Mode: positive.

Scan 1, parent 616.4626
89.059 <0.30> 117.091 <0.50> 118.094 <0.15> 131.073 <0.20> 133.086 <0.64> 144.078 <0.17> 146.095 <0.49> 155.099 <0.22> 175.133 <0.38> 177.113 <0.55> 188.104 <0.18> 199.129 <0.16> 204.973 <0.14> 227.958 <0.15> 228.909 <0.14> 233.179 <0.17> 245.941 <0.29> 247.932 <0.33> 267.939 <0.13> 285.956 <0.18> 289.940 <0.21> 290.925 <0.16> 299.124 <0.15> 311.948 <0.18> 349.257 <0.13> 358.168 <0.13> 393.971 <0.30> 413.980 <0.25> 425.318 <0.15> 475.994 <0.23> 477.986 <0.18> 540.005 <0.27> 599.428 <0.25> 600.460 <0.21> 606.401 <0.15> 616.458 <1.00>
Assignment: Fragments with one fitting formula: 117.091 C6H13O2+. Retention 5.0 min.

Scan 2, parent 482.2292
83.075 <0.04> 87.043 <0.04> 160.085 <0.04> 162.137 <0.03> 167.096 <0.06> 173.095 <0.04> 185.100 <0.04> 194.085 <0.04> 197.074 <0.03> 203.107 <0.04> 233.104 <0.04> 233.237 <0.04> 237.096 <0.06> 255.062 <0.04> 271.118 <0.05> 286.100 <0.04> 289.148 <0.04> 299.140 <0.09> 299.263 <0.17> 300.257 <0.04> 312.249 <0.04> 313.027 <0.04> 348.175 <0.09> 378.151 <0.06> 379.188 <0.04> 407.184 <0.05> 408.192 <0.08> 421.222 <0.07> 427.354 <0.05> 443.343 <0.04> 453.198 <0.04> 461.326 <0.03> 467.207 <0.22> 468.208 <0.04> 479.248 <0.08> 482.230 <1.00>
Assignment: Unassigned. Retention 5.1 min.

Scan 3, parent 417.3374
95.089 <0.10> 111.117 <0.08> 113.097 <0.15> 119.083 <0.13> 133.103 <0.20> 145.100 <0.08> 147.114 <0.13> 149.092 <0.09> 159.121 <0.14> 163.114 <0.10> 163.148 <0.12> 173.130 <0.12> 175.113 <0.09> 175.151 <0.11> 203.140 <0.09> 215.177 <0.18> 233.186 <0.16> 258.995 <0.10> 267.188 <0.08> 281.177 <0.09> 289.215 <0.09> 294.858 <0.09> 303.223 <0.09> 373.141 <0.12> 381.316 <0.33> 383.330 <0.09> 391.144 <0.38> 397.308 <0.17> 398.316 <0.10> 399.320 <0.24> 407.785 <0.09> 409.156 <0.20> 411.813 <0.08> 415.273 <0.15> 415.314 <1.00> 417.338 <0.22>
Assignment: Best ion formula, uncertain: C27H45O3+. Some main peaks are unassigned, so the spectrum may be mixed. Retention 5.1 min.

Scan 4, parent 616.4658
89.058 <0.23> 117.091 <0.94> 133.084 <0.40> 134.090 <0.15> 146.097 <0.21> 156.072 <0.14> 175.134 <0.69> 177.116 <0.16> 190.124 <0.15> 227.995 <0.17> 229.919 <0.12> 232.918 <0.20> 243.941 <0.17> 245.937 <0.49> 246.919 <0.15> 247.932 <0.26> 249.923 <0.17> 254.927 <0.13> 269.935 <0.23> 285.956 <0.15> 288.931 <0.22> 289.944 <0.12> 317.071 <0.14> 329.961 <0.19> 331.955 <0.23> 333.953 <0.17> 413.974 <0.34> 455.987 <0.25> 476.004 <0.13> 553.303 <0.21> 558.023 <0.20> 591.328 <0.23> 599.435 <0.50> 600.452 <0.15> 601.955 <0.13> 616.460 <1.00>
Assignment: Best ion formula, uncertain: C30H66NO11+. This scan alone may not settle the call. Some main peaks are unassigned, so the spectrum may be mixed. Retention 5.0 min.

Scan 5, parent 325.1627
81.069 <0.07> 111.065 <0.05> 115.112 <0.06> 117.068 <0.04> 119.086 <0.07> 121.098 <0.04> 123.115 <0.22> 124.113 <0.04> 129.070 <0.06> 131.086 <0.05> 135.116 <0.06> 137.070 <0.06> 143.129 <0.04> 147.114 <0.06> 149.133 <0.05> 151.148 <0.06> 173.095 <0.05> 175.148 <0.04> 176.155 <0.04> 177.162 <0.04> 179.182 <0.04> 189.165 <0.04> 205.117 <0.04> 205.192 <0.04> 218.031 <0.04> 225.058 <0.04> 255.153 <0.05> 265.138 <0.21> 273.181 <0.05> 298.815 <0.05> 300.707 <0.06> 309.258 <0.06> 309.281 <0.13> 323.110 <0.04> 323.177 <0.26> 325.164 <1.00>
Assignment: Best ion formula, uncertain: C15H26NaO6+. This scan alone may not settle the call. Retention 5.0 min.

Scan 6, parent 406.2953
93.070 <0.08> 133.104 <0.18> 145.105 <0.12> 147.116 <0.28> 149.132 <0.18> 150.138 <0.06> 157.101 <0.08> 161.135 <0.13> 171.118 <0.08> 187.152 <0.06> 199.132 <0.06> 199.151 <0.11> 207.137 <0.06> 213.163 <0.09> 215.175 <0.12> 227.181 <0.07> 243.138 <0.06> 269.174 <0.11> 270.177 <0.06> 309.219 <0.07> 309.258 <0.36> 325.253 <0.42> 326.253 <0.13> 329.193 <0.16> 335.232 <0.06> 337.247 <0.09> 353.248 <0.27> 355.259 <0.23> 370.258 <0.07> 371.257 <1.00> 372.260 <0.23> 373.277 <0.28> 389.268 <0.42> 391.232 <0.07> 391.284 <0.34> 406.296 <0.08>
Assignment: Ion C24H40NO4+, likely [M+NH4]+ of C24H36O4; structure open. Class: Steroids and steroid derivatives. Confidence 0.90. Retention 5.1 min.
Peak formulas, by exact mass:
  m/z 406.296 C24H40NO4+ precursor
  m/z 389.268 C24H37O4+ loss of NH3
  m/z 371.257 C24H35O3+ loss of H2O + NH3
  m/z 353.248 C24H33O2+ loss of 2 H2O + NH3
  m/z 325.253 C23H33O+ loss of CH7NO3
  m/z 309.258 C23H33+ loss of CH7NO4
  m/z 269.174 C15H25O4+
  m/z 207.137 C13H19O2+
  m/z 199.132 C11H19O3+
  m/z 157.101 C12H13+
  m/z 149.132 C11H17+
  m/z 147.116 C11H15+
  m/z 93.070 C7H9+
Possible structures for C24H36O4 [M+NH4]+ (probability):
  3,12-Diketocholanic acid, CC(CCC(=O)O)C1CCC2C3CCC4CC(=O)CCC4(C)C3CC(=O)C12C, p=0.25
  3,7-Diketocholanic acid, CC(CCC(=O)O)C1CCC2C3C(=O)CC4CC(=O)CCC4(C)C3CCC12C, p=0.09
  3,6-Diketocholanic acid, CC(CCC(=O)O)C1CCC2C3CC(=O)C4CC(=O)CCC4(C)C3CCC12C, p=0.06
  CC(CCC(=O)O)C1CCC2C3CCC4CCCC(=O)C4(C)C3CC(=O)C12C, p=0.04
  other, p=0.56

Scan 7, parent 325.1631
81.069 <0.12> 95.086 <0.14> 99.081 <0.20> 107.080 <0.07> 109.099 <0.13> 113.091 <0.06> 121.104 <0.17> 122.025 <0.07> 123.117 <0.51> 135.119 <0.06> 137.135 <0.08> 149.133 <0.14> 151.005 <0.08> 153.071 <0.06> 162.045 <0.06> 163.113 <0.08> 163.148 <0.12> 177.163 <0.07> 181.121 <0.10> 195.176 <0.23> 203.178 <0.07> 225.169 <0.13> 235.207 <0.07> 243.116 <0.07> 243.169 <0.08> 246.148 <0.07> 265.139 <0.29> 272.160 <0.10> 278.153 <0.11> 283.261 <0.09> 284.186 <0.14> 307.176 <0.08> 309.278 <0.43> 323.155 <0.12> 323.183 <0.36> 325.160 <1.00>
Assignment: Fragments with one fitting formula: 163.148 C12H19+, 123.117 C9H15+, 81.069 C6H9+. Retention 5.0 min.

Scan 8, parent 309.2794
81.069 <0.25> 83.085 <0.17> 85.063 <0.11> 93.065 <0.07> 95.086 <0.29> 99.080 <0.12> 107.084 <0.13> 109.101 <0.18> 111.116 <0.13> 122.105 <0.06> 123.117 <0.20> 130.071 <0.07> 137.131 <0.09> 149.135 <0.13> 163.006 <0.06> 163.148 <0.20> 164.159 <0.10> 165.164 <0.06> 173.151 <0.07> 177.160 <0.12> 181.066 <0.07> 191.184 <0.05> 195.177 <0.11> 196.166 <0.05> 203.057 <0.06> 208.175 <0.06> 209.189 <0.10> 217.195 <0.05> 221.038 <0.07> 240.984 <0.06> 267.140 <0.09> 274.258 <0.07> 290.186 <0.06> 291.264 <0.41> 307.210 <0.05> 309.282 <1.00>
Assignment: Fragments with one fitting formula: 165.164 C12H21+, 163.148 C12H19+, 123.117 C9H15+, 111.116 C8H15+, 109.101 C8H13+, 95.086 C7H11+, 83.085 C6H11+, 81.069 C6H9+. Retention 5.0 min.

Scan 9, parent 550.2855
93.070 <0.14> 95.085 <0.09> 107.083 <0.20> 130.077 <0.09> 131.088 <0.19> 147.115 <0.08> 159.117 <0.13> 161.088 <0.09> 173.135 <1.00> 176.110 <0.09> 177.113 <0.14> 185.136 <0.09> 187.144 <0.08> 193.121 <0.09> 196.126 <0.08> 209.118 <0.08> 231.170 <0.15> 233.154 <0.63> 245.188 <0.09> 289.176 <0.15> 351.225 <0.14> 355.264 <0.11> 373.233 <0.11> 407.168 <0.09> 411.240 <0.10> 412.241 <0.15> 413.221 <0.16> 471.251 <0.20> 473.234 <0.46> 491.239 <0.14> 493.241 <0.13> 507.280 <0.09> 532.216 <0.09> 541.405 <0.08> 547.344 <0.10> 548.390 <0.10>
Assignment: Best ion formula, uncertain: C25H44NO12+. This scan alone may not settle the call. Retention 5.1 min.

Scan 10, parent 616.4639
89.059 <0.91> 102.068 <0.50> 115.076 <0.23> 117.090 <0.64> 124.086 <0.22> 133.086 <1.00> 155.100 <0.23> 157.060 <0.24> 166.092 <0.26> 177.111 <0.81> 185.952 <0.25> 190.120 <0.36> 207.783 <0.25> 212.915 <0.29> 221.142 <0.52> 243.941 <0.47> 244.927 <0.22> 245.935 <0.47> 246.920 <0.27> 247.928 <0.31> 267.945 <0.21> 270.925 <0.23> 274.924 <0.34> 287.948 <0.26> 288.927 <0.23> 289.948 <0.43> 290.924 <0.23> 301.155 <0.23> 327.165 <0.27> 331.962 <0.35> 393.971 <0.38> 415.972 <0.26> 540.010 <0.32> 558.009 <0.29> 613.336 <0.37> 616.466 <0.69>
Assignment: Best ion formula, uncertain: C30H66NO11+. Some main peaks are unassigned, so the spectrum may be mixed. Retention 4.9 min.

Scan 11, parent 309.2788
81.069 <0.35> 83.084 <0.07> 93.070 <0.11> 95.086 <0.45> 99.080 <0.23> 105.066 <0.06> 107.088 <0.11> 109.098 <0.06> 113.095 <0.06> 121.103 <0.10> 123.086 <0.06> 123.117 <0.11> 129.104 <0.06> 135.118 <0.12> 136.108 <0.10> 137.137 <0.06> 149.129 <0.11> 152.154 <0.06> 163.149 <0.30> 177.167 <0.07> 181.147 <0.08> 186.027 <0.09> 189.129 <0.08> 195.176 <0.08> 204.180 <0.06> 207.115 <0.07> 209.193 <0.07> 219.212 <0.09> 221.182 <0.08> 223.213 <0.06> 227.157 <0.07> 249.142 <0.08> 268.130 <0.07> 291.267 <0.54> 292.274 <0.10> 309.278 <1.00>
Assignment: Ion formula C20H37O2+; adduct and structure open. Retention 5.0 min.

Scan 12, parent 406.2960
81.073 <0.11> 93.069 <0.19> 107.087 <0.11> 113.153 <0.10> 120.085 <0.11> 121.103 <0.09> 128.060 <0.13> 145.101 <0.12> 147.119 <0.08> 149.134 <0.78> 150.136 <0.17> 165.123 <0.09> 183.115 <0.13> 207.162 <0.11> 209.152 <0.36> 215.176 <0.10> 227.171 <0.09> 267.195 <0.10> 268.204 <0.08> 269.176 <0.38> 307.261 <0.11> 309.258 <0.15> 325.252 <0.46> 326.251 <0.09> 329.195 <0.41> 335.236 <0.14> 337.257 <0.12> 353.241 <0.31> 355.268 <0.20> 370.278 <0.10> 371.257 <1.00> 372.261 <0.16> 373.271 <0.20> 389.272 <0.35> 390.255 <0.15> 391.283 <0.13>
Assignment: Ion formula C24H40NO4+; adduct and structure open. Retention 5.1 min.

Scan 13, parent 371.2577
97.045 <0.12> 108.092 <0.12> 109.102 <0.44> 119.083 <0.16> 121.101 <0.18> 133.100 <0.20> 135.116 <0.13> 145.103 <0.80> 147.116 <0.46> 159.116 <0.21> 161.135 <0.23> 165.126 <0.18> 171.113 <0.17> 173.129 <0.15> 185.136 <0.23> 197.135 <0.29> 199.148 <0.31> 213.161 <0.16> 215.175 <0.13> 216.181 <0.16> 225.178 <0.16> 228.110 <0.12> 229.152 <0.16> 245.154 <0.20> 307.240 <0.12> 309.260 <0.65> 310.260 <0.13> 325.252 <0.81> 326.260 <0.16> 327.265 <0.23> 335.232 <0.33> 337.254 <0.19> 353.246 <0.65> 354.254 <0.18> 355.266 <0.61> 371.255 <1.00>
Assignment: Losses from the precursor: H2O to 353.246, CH2O2 to 325.252. Fragments with one fitting formula: 147.116 C11H15+, 135.116 C10H15+, 121.101 C9H13+. Retention 5.1 min.

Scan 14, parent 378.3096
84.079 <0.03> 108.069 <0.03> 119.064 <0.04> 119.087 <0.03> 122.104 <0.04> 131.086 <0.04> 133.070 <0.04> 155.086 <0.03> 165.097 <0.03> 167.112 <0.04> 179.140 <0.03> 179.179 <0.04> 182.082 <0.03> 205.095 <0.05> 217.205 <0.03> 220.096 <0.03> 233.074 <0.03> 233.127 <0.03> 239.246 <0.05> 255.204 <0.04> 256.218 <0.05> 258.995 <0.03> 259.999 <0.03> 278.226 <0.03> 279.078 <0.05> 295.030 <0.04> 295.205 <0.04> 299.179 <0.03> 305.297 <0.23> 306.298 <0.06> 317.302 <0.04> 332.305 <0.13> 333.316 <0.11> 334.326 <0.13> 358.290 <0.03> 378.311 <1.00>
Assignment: Losses from the precursor: CH2O2 to 332.305. Fragments with one fitting formula: 155.086 C12H11+, 131.086 C10H11+. Retention 5.1 min.

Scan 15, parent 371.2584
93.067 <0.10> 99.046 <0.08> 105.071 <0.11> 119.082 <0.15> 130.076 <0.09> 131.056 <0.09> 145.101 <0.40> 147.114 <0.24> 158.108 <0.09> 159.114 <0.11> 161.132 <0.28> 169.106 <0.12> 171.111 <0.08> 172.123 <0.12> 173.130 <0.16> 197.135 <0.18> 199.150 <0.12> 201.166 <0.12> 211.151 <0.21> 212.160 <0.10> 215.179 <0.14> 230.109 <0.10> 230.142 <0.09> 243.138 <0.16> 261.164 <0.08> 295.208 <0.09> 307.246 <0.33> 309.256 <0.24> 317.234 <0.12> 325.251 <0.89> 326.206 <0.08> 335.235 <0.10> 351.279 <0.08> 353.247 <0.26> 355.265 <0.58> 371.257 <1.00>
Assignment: Ion formula C24H35O3+; adduct and structure open. May be an in-source fragment. Retention 5.1 min.

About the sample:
Organism: Homo sapiens
Acquired on: maXis
Study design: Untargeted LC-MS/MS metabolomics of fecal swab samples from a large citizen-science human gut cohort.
Material: feces
Extract: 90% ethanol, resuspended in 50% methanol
Data set: AmericanGut3K dataset
Keywords: Fecal
